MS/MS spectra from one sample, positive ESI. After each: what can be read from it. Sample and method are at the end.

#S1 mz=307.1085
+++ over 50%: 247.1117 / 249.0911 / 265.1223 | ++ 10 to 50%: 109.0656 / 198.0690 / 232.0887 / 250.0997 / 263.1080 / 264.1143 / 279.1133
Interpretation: Reads as metal adduct ion. (p = 0.64). Retention 800 s.

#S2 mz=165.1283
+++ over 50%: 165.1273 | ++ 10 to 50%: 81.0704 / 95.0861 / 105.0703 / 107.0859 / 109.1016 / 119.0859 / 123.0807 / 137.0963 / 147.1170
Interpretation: Ion C11H17O+, likely [M+H]+ of C11H16O; structure open. Likely class: Organooxygen compounds. (p = 0.80). Retention 810 s.
Peak formulas, by exact mass: 165.1273: precursor | 147.1170: C11H15+ | 137.0963: C9H13O+ | 123.0807: C8H11O+ | 119.0859: C9H11+ | 109.1016: C8H13+ | 107.0859: C8H11+ | 105.0703: C8H9+ | 95.0861: C7H11+ | 81.0704: C6H9+
Chance of each structure for C11H16O [M+H]+: 0.10 bicyclo[5.3.1]undec-7-en-2-one, O=C1CCCCC2=CCCC1C2 | 0.90 none of these

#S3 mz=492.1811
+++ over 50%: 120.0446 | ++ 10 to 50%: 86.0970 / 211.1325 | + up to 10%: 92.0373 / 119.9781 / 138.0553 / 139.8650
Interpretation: By mass alone: 138.0553 C7H8NO2+, 86.0970 C5H12N+. No confident formula. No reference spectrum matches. Retention 815 s.

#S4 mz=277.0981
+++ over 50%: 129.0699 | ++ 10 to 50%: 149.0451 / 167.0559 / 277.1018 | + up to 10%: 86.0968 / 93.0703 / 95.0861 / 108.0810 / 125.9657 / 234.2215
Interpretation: By mass alone: 129.0699 C10H9+, 108.0810 C7H10N+, 95.0861 C7H11+, 93.0703 C7H9+, 86.0968 C5H12N+. No confident formula. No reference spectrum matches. Retention 817 s.

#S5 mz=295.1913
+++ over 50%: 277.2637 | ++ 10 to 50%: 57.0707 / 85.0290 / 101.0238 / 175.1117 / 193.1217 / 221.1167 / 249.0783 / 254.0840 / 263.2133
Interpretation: By mass alone: 101.0238 C4H5O3+, 85.0290 C4H5O2+. No confident formula. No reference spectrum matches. Retention 824 s.

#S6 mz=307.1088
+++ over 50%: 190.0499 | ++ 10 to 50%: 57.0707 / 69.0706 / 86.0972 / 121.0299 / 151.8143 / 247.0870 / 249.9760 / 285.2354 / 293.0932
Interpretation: By mass alone: 86.0972 C5H12N+, 69.0706 C5H9+, 57.0707 C4H9+. No confident formula. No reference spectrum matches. Retention 883 s.

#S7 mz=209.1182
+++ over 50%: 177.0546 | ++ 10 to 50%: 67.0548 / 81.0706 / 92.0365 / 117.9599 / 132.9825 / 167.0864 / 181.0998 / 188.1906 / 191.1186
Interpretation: By mass alone: 81.0706 C6H9+, 67.0548 C5H7+. No confident formula. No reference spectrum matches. Retention 885 s.

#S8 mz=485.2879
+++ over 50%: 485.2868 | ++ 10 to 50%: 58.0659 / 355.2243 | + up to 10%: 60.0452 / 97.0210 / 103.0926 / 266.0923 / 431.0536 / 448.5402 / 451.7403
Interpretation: By mass alone: 60.0452 C2H6NO+, 58.0659 C3H8N+. No confident formula. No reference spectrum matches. Retention 889 s.

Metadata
Species: Caenorhabditis elegans
Acquired on: Q Exactive HF
Genotype: wild type (N2)
Method: MS2 acquisition: prm
Material: spent medium (exo-metabolome)
Data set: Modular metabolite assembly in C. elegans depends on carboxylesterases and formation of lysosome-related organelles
